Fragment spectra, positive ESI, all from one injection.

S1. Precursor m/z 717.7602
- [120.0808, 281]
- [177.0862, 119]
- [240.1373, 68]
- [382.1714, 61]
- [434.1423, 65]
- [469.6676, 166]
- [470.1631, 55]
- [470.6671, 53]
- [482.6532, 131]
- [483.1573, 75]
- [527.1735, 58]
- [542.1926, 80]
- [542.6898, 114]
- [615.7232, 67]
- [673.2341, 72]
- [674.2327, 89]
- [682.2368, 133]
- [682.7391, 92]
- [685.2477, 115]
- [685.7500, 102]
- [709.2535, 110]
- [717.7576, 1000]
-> By mass alone: 120.0808 C8H10N+. RT 251 s.

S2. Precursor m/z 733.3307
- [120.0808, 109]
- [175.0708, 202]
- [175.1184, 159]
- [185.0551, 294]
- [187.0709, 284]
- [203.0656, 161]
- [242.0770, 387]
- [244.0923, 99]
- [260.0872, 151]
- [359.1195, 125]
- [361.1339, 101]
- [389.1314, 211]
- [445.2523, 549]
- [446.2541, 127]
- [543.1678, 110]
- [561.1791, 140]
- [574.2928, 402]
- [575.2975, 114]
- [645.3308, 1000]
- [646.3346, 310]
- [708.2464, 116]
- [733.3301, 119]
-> By mass alone: 120.0808 C8H10N+. RT 221 s.

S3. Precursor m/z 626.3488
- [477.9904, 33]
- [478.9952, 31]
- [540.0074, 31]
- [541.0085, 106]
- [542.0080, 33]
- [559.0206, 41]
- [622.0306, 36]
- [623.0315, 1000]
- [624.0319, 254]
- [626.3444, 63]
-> Tentative composition C32H52NO11+. A better scan would help confirm this. Some main peaks are unassigned, so the spectrum may be mixed. RT 277 s.

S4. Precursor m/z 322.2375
- [122.0581, 29]
- [123.0642, 32]
- [136.0752, 77] "C8H10NO+ (C11H22O2 lost)"
- [137.0816, 23]
- [179.1302, 85] "C11H17NO+•"
- [180.1352, 29]
- [192.1382, 47] "C12H18NO+ (C7H14O2 lost)"
- [206.1556, 19]
- [262.2191, 117]
- [290.2111, 601] "C18H28NO2+ (CH4O lost)"
- [291.2147, 134]
- [292.2185, 18]
- [322.2370, 1000] "C19H32NO3+ (precursor)"
-> Likely formula C19H31NO3 ([M+H]+, ion C19H32NO3+). A better scan would help confirm this. (p = 0.92). RT 318 s.

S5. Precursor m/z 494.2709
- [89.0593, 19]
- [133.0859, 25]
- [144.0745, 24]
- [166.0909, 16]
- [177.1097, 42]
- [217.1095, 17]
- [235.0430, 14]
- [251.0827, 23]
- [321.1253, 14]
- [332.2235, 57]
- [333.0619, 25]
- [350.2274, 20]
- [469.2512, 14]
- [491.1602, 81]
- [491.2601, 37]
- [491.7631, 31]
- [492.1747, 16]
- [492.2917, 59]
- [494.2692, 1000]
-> By mass alone: 133.0859 C6H13O3+, 89.0593 C4H9O2+. RT 263 s.

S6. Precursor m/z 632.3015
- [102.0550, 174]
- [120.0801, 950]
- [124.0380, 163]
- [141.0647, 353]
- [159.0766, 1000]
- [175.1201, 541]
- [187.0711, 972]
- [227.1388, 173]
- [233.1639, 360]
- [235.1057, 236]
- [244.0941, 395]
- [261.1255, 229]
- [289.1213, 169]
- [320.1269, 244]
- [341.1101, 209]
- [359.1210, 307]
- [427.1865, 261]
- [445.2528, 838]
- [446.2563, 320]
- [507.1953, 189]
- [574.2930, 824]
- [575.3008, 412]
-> By mass alone: 141.0647 C6H9N2O2+, 120.0801 C8H10N+, 102.0550 C4H8NO2+. RT 220 s.

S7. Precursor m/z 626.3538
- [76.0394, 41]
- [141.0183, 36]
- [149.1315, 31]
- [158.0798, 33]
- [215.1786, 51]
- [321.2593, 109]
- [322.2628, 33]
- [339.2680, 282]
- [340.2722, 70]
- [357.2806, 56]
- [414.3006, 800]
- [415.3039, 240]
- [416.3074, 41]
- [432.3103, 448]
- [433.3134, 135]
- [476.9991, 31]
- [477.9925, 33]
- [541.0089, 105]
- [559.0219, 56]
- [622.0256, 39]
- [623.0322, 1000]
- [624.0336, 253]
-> Likely formula C32H51NO11 ([M+H]+, ion C32H52NO11+). RT 319 s.

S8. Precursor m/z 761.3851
- [140.0691, 52]
- [155.0810, 81] "C7H11N2O2+"
- [201.1222, 141] "C9H17N2O3+"
- [229.1171, 159] "C10H17N2O4+"
- [263.1015, 65]
- [269.1223, 182]
- [270.1097, 111] "C12H12N7O+"
- [280.1349, 56] "C7H18N7O5+"
- [328.1874, 34]
- [337.1477, 54]
- [389.1767, 91]
- [416.1876, 45]
- [417.1796, 83]
- [434.2030, 1000]
- [435.2064, 212]
- [436.2060, 66]
- [533.2748, 48]
-> Tentative composition C35H53N8O11+. Likely class: Carboxylic acids and derivatives. (p = 0.77). RT 246 s.
Structure candidates for C35H52N8O11 [M+H]+, most likely first: CCC(C)C(NC(=O)C(N)CC(=O)O)C(=O)NC(C(=O)N1CCCC1C(=O)NCC(=O)NC(CC(N)=O)C(=O)NC(Cc1ccccc1)C(=O)O)C(C)C (in silico) 0.10; other 0.90

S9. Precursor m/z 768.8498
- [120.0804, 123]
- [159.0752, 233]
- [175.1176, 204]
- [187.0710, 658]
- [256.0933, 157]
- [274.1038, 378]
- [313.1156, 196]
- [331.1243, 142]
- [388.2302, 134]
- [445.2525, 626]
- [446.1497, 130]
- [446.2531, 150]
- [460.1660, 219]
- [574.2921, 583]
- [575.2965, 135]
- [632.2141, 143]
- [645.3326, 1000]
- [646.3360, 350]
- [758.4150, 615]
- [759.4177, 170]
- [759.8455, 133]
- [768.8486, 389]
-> By mass alone: 159.0752 C6H11N2O3+, 120.0804 C8H10N+. RT 220 s.

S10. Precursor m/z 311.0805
- [92.0491, 172] "C6H6N+ (*c1ccc(N)cc1)"
- [108.0440, 371] "C6H6NO+"
- [127.0496, 34]
- [141.0530, 40]
- [154.0607, 99] "C6H8N3O2+ (*Nc1cc(OC)nc(OC)n1)"
- [155.0678, 67]
- [156.0106, 394] "C6H6NO2S+ (*S(=O)(=O)c1ccc(N)cc1)"
- [156.0762, 1000] "C6H10N3O2+ (*Nc1cc(OC)nc(OC)n1)"
- [157.0787, 74]
- [173.0579, 79]
- [218.0223, 93] "C6H8N3O4S+ (*S(=O)(=O)Nc1cc(OC)nc(OC)n1)"
- [230.0798, 41]
- [245.1028, 129] "C12H13N4O2+ (H2O2S lost)"
- [311.0802, 193] "C12H15N4O4S+ (precursor)"
-> Likely Sulfadimethoxine, COc1cc(NS(=O)(=O)c2ccc(N)cc2)nc(OC)n1 (C12H14N4O4S, [M+H]+). Likely class: Benzene and substituted derivatives. (p = 0.79). RT 262 s.
Structure candidates for C12H14N4O4S [M+H]+, most likely first: Sulfadimethoxine, COc1cc(NS(=O)(=O)c2ccc(N)cc2)nc(OC)n1 0.79; sulphamoprine, COc1cc(OC)nc(NS(=O)(=O)c2ccc(N)cc2)n1 0.09; Sulfadoxine, COc1ncnc(NS(=O)(=O)c2ccc(N)cc2)c1OC 0.05; other 0.07

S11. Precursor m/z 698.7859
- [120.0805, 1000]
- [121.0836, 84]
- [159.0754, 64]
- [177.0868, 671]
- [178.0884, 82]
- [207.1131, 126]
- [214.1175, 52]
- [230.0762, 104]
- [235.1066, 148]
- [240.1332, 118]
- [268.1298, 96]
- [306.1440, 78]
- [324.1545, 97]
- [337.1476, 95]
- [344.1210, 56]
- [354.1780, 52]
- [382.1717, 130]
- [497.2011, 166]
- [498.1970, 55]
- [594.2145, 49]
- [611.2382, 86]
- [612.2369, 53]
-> By mass alone: 159.0754 C6H11N2O3+, 120.0805 C8H10N+. RT 251 s.

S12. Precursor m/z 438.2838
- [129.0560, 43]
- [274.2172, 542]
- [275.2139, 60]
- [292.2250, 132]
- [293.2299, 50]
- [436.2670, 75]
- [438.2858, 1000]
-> Tentative composition C24H40NO6+. RT 276 s.

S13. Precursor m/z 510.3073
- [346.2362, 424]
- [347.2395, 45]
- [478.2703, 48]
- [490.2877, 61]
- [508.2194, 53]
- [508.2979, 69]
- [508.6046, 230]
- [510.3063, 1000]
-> Tentative composition C27H44NO8+. RT 279 s.

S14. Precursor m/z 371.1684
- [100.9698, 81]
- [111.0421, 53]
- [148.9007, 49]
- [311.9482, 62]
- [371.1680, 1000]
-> Tentative composition C16H28NaO8+. A better scan would help confirm this. RT 272 s.

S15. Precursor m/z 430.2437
- [81.0692, 54] "C6H9+"
- [84.0805, 39]
- [99.0439, 81] "C5H7O2+"
- [102.0908, 105] "C5H12NO+"
- [115.0387, 120] "C5H7O3+ (*C(=O)CCC(=O)OC)"
- [123.1158, 162] "C9H15+"
- [159.0639, 345] "C7H11O4+ (*CCOC(=O)CCC(=O)OC)"
- [216.1221, 1000] "C10H18NO4+"
- [217.1267, 135]
- [242.1413, 48]
- [430.2456, 64] "C21H36NO8+ (precursor)"
-> Likely COC(=O)CCC(=O)OCCN1C(C)(C)CC(OC(=O)CCC(=O)OC)CC1(C)C (C21H35NO8, [M+H]+). Likely class: Carboxylic acids and derivatives. (p = 0.78). RT 236 s.
Structure candidates for C21H35NO8 [M+H]+, most likely first: COC(=O)CCC(=O)OCCN1C(C)(C)CC(OC(=O)CCC(=O)OC)CC1(C)C 0.78; other 0.22

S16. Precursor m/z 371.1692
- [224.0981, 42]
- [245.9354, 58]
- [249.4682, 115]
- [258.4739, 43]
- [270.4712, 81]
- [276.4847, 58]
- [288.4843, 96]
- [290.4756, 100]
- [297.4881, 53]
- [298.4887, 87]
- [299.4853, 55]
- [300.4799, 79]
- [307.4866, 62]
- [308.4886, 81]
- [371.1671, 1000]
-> Tentative composition C16H28NaO8+. A better scan would help confirm this. RT 271 s.

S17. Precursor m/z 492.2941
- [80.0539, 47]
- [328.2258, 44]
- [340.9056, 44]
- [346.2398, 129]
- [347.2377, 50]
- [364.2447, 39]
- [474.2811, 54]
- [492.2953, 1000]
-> Tentative composition C27H42NO7+. A better scan would help confirm this. RT 279 s.

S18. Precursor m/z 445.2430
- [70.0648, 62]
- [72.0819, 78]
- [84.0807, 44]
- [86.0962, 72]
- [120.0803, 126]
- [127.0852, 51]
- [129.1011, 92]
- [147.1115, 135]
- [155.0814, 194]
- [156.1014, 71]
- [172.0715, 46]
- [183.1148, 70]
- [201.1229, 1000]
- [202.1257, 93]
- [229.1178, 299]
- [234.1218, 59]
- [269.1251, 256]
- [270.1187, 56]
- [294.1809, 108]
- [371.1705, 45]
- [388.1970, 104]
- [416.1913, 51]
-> By mass alone: 147.1115 C6H15N2O2+, 120.0803 C8H10N+, 86.0962 C5H12N+, 70.0648 C4H8N+. RT 222 s.

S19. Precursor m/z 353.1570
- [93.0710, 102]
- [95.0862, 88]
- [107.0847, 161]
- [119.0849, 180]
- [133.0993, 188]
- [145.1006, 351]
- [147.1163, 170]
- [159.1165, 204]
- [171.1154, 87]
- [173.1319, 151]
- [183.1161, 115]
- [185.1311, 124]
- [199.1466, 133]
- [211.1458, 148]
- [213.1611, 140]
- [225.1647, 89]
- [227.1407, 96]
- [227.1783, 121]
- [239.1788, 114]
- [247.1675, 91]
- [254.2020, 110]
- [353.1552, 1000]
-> By mass alone: 173.1319 C13H17+, 171.1154 C13H15+, 159.1165 C12H15+, 147.1163 C11H15+, 145.1006 C11H13+, 119.0849 C9H11+, 107.0847 C8H11+. RT 342 s.

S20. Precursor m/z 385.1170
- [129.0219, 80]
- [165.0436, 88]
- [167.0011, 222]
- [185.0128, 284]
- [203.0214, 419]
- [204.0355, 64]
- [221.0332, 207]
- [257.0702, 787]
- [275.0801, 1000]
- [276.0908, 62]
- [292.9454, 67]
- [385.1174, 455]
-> Reads as metal adduct ion. (p = 0.51). RT 283 s.

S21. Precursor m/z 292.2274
- [95.0845, 30]
- [107.0712, 35]
- [120.0798, 63] "C8H10N+ (C10H20O2 lost)"
- [121.0863, 74]
- [132.0654, 69]
- [134.0927, 70]
- [139.0742, 30]
- [163.1344, 147] "C11H17N+•"
- [176.1421, 63] "C12H18N+ (C6H12O2 lost)"
- [185.0854, 30]
- [190.1571, 30]
- [227.0497, 33]
- [234.1886, 49]
- [246.2242, 163]
- [247.2220, 85]
- [262.1813, 131]
- [274.2170, 833] "C18H28NO+ (H2O lost)"
- [275.2175, 102]
- [276.1961, 37] "C17H26NO2+ (CH4 lost)"
- [292.2272, 1000] "C18H30NO2+ (precursor)"
-> Likely formula C18H29NO2 ([M+H]+, ion C18H30NO2+). A better scan would help confirm this. (p = 0.91). RT 285 s.

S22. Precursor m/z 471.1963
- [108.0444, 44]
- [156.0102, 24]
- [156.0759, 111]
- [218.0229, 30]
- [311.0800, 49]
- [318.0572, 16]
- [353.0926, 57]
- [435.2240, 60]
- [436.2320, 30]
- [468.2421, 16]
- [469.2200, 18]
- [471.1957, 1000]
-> By mass alone: 156.0759 C6H10N3O2+, 108.0444 C6H6NO+. RT 225 s.

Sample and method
Source: Homo sapiens
Mass spectrometer: maXis
Preparation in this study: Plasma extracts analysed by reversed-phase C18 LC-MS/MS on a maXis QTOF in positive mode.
Material: blood plasma
Method: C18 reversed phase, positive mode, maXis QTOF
Dataset: ONR - Human-Plasma - QTOF
